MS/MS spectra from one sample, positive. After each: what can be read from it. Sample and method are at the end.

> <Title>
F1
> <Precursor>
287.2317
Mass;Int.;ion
184.1689;100;C11H22NO+ (*CCCNC(=O)CCCCCCC)
185.1721;13;
127.1109;13;C8H15O+ (*C(=O)CCCCCCC)
109.0991;4;
$$$$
Likely carboxymethyl-dimethyl-[3-(octanoylamino)propyl]azanium, CCCCCCCC(=O)NCCC[N+](C)(C)CC(=O)[O-] (C15H30N2O3, [M+H]+). Retention time: 4.1 min.
Ranked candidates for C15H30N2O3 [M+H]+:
- carboxymethyl-dimethyl-[3-(octanoylamino)propyl]azanium, CCCCCCCC(=O)NCCC[N+](C)(C)CC(=O)[O-] 0.82
- something else 0.18

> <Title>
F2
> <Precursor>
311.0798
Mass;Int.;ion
156.0758;100;C6H10N3O2+ (*Nc1cc(OC)nc(OC)n1)
108.0452;32;C6H6NO+
156.0117;28;C6H6NO2S+ (*S(=O)(=O)c1ccc(N)cc1)
311.0793;17;C12H15N4O4S+ (precursor)
173.0571;15;C6H9N2O4+
218.0221;14;C6H8N3O4S+ (*S(=O)(=O)Nc1cc(OC)nc(OC)n1)
154.0600;12;C6H8N3O2+ (*Nc1cc(OC)nc(OC)n1)
141.0525;11;
245.1012;11;C12H13N4O2+ (loss of H2O2S)
157.0786;9;
230.0793;8;
155.0691;6;C8H11O3+
157.0125;6;
157.0465;6;
92.0478;5;C6H6N+ (*c1ccc(N)cc1)
246.1084;5;
127.0501;4;
110.0386;3;
126.0634;3;
$$$$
Likely Sulfadimethoxine, COc1cc(NS(=O)(=O)c2ccc(N)cc2)nc(OC)n1 (C12H14N4O4S, [M+H]+). Likely class: Benzene and substituted derivatives. Retention time: 4.3 min.
Ranked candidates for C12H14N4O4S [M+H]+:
- Sulfadimethoxine, COc1cc(NS(=O)(=O)c2ccc(N)cc2)nc(OC)n1 0.78
- sulphamoprine, COc1cc(OC)nc(NS(=O)(=O)c2ccc(N)cc2)n1 0.09
- Sulfadoxine, COc1ncnc(NS(=O)(=O)c2ccc(N)cc2)c1OC 0.05
- something else 0.08

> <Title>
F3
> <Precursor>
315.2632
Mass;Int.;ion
212.1995;100;C13H26NO+
155.1428;14;C10H19O+
213.2032;12;
156.1482;3;
$$$$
[M+H]+ of C17H34N2O3; best candidate, uncertain: 2-[3-(decanoylamino)propyl-dimethylazaniumyl]acetate, CCCCCCCCCC(=O)NCCC[N+](C)(C)CC(=O)[O-]. Retention time: 5.1 min.
Ranked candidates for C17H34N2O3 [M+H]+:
- 2-[3-(decanoylamino)propyl-dimethylazaniumyl]acetate, CCCCCCCCCC(=O)NCCC[N+](C)(C)CC(=O)[O-] 0.54
- something else 0.46

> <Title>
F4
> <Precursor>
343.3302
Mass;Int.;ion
282.2775;100;C18H36NO+ (loss of C2H7NO)
255.2304;26;C16H31O2+ (loss of C4H12N2)
283.2804;16;
326.3026;14;C20H40NO2+ (loss of NH3)
256.2371;6;
343.3308;3;C20H43N2O2+ (precursor)
327.3071;2;
$$$$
C20H43N2O2+; most likely C20H42N2O2 as [M+H]+. No structure assigned. Retention time: 7.3 min.
Ranked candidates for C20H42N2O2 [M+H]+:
- N-[2-(2-hydroxyethylamino)ethyl]hexadecanamide, CCCCCCCCCCCCCCCC(=O)NCCNCCO 0.30
- CCCCCCCCCCCCCCCC(=O)N(CCN)CCO (in silico) 0.09
- something else 0.61

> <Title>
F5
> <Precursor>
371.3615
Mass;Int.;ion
310.3093;100;C20H40NO+ (loss of C2H7NO)
311.3121;24;
354.3354;11;C22H44NO2+ (loss of NH3)
371.3608;5;C22H47N2O2+ (precursor)
355.3376;4;
283.2611;3;
$$$$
C22H47N2O2+; most likely C22H46N2O2 as [M+H]+. No structure assigned. Retention time: 8.1 min.
Ranked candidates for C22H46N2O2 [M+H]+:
- N-[2-(2-hydroxyethylamino)ethyl]octadecanamide, CCCCCCCCCCCCCCCCCC(=O)NCCNCCO 0.30
- N-(2-aminoethyl)-N-(2-hydroxyethyl)octadecanamide, CCCCCCCCCCCCCCCCCC(=O)N(CCN)CCO 0.03
- something else 0.67

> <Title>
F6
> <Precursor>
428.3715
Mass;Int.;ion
309.2771;100;C20H37O2+
310.2799;31;
428.3721;17;C25H50NO4+ (precursor)
311.2876;5;
$$$$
C25H50NO4+; most likely C25H50NO4 as [M]+. No structure assigned. Retention time: 8.1 min.
Ranked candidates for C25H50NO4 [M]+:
- CCCCCCCCC=CCCCCCCCC(=O)OCC[N+](C)(CCO)CCO 0.38
- something else 0.62

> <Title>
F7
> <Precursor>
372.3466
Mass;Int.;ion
283.2617;100;C18H35O2+ (loss of C4H11NO)
284.2661;19;
310.3083;17;C20H40NO+ (loss of C2H6O2)
311.3124;9;
372.3489;7;C22H46NO3+ (precursor)
354.3364;2;
285.2679;2;
$$$$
C22H46NO3+; most likely C22H45NO3 as [M+H]+. No structure assigned. Retention time: 8.1 min.
Ranked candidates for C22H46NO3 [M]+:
- 2-hexadecanoyloxyethyl-(2-hydroxyethyl)-dimethylazanium, CCCCCCCCCCCCCCCC(=O)OCC[N+](C)(C)CCO 0.11
- something else 0.89

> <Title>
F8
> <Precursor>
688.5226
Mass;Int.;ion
133.0861;100;
177.1118;72;
688.5178;44;C34H74NO12+ (precursor)
221.1378;24;C10H21O5+
671.4937;22;C34H71O12+ (loss of NH3)
257.2452;21;C16H33O2+
213.2176;19;
117.0912;18;C6H13O2+
672.4871;17;C33H70NO12+ (loss of CH4)
301.2769;17;
178.1155;15;
113.1305;14;C8H17+
265.1663;14;C12H25O6+
127.1491;10;C9H19+
169.1948;10;C12H25+
170.1978;9;
161.1198;8;
353.2111;8;C23H29O3+
223.1483;8;C17H19+
175.0964;8;C8H15O4+
302.2719;8;C17H36NO3+
371.2343;7;
$$$$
[M+NH4]+ of C34H70O12; a weak lead is CCCCCCCCCCCCOCCOCCOCCOCCOCCOCCOCCOCCOCCOCCOCCO or something close to it. Likely class: Organooxygen compounds. Retention time: 8.3 min.
Ranked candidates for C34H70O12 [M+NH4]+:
- CCCCCCCCCCCCOCCOCCOCCOCCOCCOCCOCCOCCOCCOCCOCCO 0.61
- something else 0.39

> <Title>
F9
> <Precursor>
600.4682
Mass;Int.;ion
177.1107;100;
133.0859;99;
257.2465;33;C16H33O2+
583.4399;27;C30H63O10+ (loss of NH3)
169.1934;23;C12H25+
265.1613;23;
584.4398;19;C29H62NO10+ (loss of CH4)
415.2511;17;C18H39O10+
117.0910;17;C6H13O2+
221.1397;17;C10H21O5+
213.2198;16;C14H29O+
301.2707;16;C18H37O3+
178.1173;15;
600.4661;15;C30H66NO10+ (precursor)
283.1707;15;C19H23O2+
258.2509;10;
371.2230;9;C16H35O9+
113.1323;9;C8H17+
131.0696;9;C6H11O3+
97.0994;8;C7H13+
353.2210;7;
161.1142;7;
$$$$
[M+NH4]+ of C30H62O10; a weak lead is Polidocanol, CCCCCCCCCCCCOCCOCCOCCOCCOCCOCCOCCOCCOCCO or something close to it. Likely class: Organooxygen compounds. Retention time: 8.4 min.
Ranked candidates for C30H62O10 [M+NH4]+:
- Polidocanol, CCCCCCCCCCCCOCCOCCOCCOCCOCCOCCOCCOCCOCCO 0.58
- something else 0.42

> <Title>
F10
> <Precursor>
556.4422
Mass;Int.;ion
133.0853;100;
177.1111;57;
371.2275;29;C16H35O9+
257.2456;25;C16H33O2+
169.1933;23;C12H25+
539.4134;23;C28H59O9+ (loss of NH3)
213.2209;16;C14H29O+
301.2723;12;C18H37O3+
178.1143;10;
540.4146;10;
134.0890;10;
117.0904;9;C6H13O2+
556.4399;9;C28H62NO9+ (precursor)
221.1362;9;C10H21O5+
265.1657;9;C12H25O6+
327.2014;8;C14H31O8+
161.1186;7;C8H17O3+
258.2502;7;
289.1811;7;C18H25O3+
113.1316;6;C8H17+
283.1773;6;
239.1480;6;C10H23O6+
$$$$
[M+NH4]+ of C28H58O9; a weak lead is Octaethylene glycol monododecyl ether, CCCCCCCCCCCCOCCOCCOCCOCCOCCOCCOCCOCCO or something close to it. Likely class: Organooxygen compounds. Retention time: 8.4 min.
Ranked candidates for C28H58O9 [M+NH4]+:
- Octaethylene glycol monododecyl ether, CCCCCCCCCCCCOCCOCCOCCOCCOCCOCCOCCOCCO 0.60
- something else 0.40

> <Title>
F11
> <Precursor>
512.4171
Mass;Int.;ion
133.0857;100;
177.1108;66;
495.3892;31;C26H55O8+ (loss of NH3)
327.2003;27;C14H31O8+
257.2463;24;C16H33O2+
169.1950;22;C12H25+
213.2209;16;C14H29O+
221.1384;15;C10H21O5+
134.0892;12;
267.1701;11;
301.2683;11;
239.1494;11;C10H23O6+
195.1227;10;C8H19O5+
283.1737;10;C12H27O7+
178.1156;10;
496.3902;8;
111.1176;7;C8H15+
117.0896;7;C6H13O2+
170.1977;7;
89.0612;6;C4H9O2+
113.1327;6;C8H17+
258.2530;5;
$$$$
[M+NH4]+ of C26H54O8; a weak lead is Dodecylheptaglycol, CCCCCCCCCCCCOCCOCCOCCOCCOCCOCCOCCO or something close to it. Retention time: 8.4 min.
Ranked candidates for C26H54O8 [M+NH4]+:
- Dodecylheptaglycol, CCCCCCCCCCCCOCCOCCOCCOCCOCCOCCOCCO 0.64
- something else 0.36

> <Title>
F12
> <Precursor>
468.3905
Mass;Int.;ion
133.0860;100;
177.1124;64;
283.1748;50;C12H27O7+
451.3620;35;C24H51O7+ (loss of NH3)
195.1214;23;C8H19O5+
169.1947;21;C12H25+
257.2477;20;C16H33O2+
239.1456;18;
245.1576;14;
213.2187;13;C14H29O+
267.1711;13;
134.0873;11;
452.3617;10;C23H50NO7+ (loss of CH4)
127.1506;10;
221.1381;8;
301.2736;8;
113.1307;7;C8H17+
284.1774;7;
151.0952;6;C6H15O4+
453.3740;6;
240.1543;6;
$$$$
[M+NH4]+ of C24H50O7; a weak lead is Hexaethylene glycol monododecyl ether, CCCCCCCCCCCCOCCOCCOCCOCCOCCOCCO or something close to it. Likely class: Organooxygen compounds. Retention time: 8.5 min.
Ranked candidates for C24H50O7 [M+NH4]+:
- Hexaethylene glycol monododecyl ether, CCCCCCCCCCCCOCCOCCOCCOCCOCCOCCO 0.53
- something else 0.47

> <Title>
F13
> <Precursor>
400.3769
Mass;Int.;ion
311.2933;100;C20H39O2+ (loss of C4H11NO)
312.2965;23;
400.3765;11;C24H50NO3+ (precursor)
313.2993;2;
$$$$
[M]+ of C24H50NO3; a weak lead is 2-hydroxyethyl-dimethyl-(2-octadecanoyloxyethyl)azanium, CCCCCCCCCCCCCCCCCC(=O)OCC[N+](C)(C)CCO or something close to it. Retention time: 8.9 min.
Ranked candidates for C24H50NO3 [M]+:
- 2-hydroxyethyl-dimethyl-(2-octadecanoyloxyethyl)azanium, CCCCCCCCCCCCCCCCCC(=O)OCC[N+](C)(C)CCO 0.59
- something else 0.41

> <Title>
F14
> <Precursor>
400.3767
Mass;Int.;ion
311.2930;100;C20H39O2+ (loss of C4H11NO)
312.2956;21;
400.3762;8;C24H50NO3+ (precursor)
313.2987;4;
$$$$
[M]+ of C24H50NO3; a weak lead is 2-hydroxyethyl-dimethyl-(2-octadecanoyloxyethyl)azanium, CCCCCCCCCCCCCCCCCC(=O)OCC[N+](C)(C)CCO or something close to it. Retention time: 8.9 min.
Ranked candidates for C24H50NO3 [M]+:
- 2-hydroxyethyl-dimethyl-(2-octadecanoyloxyethyl)azanium, CCCCCCCCCCCCCCCCCC(=O)OCC[N+](C)(C)CCO 0.59
- something else 0.41

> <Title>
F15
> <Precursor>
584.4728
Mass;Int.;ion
133.0861;100;
177.1124;75;
567.4453;27;C30H63O9+ (loss of NH3)
371.2269;26;C16H35O9+
285.2777;24;C18H37O2+
197.2253;21;C14H29+
568.4515;19;
221.1361;18;C10H21O5+
329.3045;17;
141.1635;11;C10H21+
134.0891;10;
265.1615;9;
286.2839;9;
584.4721;9;C30H66NO9+ (precursor)
372.2253;9;C15H34NO9+
241.2486;8;
309.1922;7;C14H29O7+
178.1139;7;
127.1472;7;C9H19+
327.2009;6;C14H31O8+
328.2049;6;
195.1226;6;C8H19O5+
$$$$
[M+NH4]+ of C30H62O9; a weak lead is CCCCCCCCCCCCCCOCCOCCOCCOCCOCCOCCOCCOCCO or something close to it. Likely class: Organooxygen compounds. Retention time: 9.3 min.
Ranked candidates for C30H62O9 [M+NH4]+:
- CCCCCCCCCCCCCCOCCOCCOCCOCCOCCOCCOCCOCCO 0.52
- something else 0.48

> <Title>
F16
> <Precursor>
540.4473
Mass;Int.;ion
133.0856;100;
177.1114;58;
327.1995;29;C14H31O8+
523.4177;24;C28H59O8+ (loss of NH3)
197.2250;14;C14H29+
285.2769;13;C18H37O2+
329.3033;12;
134.0881;12;
221.1372;11;
239.1483;10;C10H23O6+
195.1225;8;C8H19O5+
178.1169;8;
241.2502;7;C16H33O+
281.1818;6;
265.1592;6;
155.1806;6;C11H23+
540.4394;5;
111.1159;5;C8H15+
283.1740;5;C12H27O7+
175.0976;5;C8H15O4+
127.1460;5;
284.1760;5;
$$$$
C28H62NO8+; most likely C28H58O8 as [M+NH4]+. No structure assigned. Likely class: Organooxygen compounds. This scan alone may not settle the call. Retention time: 9.4 min.
Ranked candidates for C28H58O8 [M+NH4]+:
- CCCCCCCCCCCCCCOCCOCCOCCOCCOCCOCCOCCO 0.36
- something else 0.64

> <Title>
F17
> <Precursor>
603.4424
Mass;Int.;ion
603.4421;100;C31H64NaO9+ (precursor)
177.1123;7;
144.0765;5;
377.2158;4;C16H34NaO8+
133.0840;4;
166.0898;4;
210.1147;4;
188.0985;4;
$$$$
C31H64NaO9+; most likely C31H64O9 as [M+Na]+. No structure assigned. Retention time: 9.8 min.
Ranked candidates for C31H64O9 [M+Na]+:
- CCCCCCCCCCCCCCCOCCOCCOCCOCCOCCOCCOCCOCCO 0.28
- CCCCCCCCCCCCCOCCOCCOCCOCCOCCOCCOCCOCCOCC 0.16
- CCCCCCCCCCCCOCC(C)OCC(C)OCC(C)OCCOCCOCCOCCOCCO 0.04
- something else 0.52

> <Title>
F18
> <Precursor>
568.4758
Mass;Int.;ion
133.0852;100;
177.1110;69;
327.1983;33;C14H31O8+
551.4502;31;C30H63O8+ (loss of NH3)
221.1371;22;
225.2547;16;
313.3042;15;
357.3318;15;
552.4540;13;
239.1474;12;C10H23O6+
269.2846;9;C18H37O+
178.1134;9;
169.1931;9;C12H25+
328.2027;9;
134.0904;8;
283.1722;8;
568.4761;7;C30H66NO8+ (precursor)
117.0906;7;C6H13O2+
195.1174;7;C15H15+
155.1797;6;C11H23+
265.1717;6;
240.1557;5;
$$$$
[M+NH4]+ of C30H62O8; a weak lead is CCCCCCCCCCCCCCCCOCCOCCOCCOCCOCCOCCOCCO or something close to it. Likely class: Organooxygen compounds. Retention time: 10.3 min.
Ranked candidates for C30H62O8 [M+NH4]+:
- CCCCCCCCCCCCCCCCOCCOCCOCCOCCOCCOCCOCCO 0.61
- something else 0.39

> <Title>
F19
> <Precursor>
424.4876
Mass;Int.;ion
424.4883;100;C29H62N+ (precursor)
242.2855;11;C16H36N+
228.2701;8;C15H34N+
214.2529;5;C14H32N+
$$$$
C29H62N+; most likely C29H62N as [M]+. No structure assigned. Likely class: Organonitrogen compounds. Retention time: 11.5 min.
Ranked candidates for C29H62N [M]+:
- dimethyl-tetradecyl-tridecylazanium, CCCCCCCCCCCCCC[N+](C)(C)CCCCCCCCCCCCC 0.44
- CCCCCCCCCCCCCCC[N+](C)(C)CCCCCCCCCCCC (in silico) 0.06
- something else 0.50

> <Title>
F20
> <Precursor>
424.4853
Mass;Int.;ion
424.4846;100;C29H62N+ (precursor)
242.2866;11;C16H36N+
214.2535;8;C14H32N+
228.2717;6;
243.2879;5;
$$$$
C29H62N+; most likely C29H62N as [M]+. No structure assigned. Likely class: Organonitrogen compounds. Retention time: 11.5 min.
Ranked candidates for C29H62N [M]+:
- dimethyl-tetradecyl-tridecylazanium, CCCCCCCCCCCCCC[N+](C)(C)CCCCCCCCCCCCC 0.44
- CCCCCCCCCCCCCCC[N+](C)(C)CCCCCCCCCCCC (in silico) 0.06
- something else 0.50

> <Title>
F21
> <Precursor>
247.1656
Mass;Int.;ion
124.0869;100;C6H10N3+
148.0861;33;C8H10N3+ (loss of C4H9N3)
165.1131;17;C8H13N4+ (loss of C4H6N2)
107.0603;10;C6H7N2+
125.0883;6;
189.1113;5;C10H13N4+ (loss of C2H6N2)
149.0886;3;
$$$$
Ion formula probably C12H19N6+. Retention time: 14.2 min.

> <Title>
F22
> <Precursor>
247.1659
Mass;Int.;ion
124.0875;100;C6H10N3+
148.0867;33;C8H10N3+ (loss of C4H9N3)
165.1137;15;C8H13N4+ (loss of C4H6N2)
107.0602;9;C6H7N2+
125.0886;6;
189.1144;5;C10H13N4+ (loss of C2H6N2)
$$$$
Ion formula probably C12H19N6+. Retention time: 14.2 min.

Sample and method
Species named by the depositors: Homo sapiens
Instrument: maXis
Sample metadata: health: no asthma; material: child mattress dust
Data set: Mattress Dust
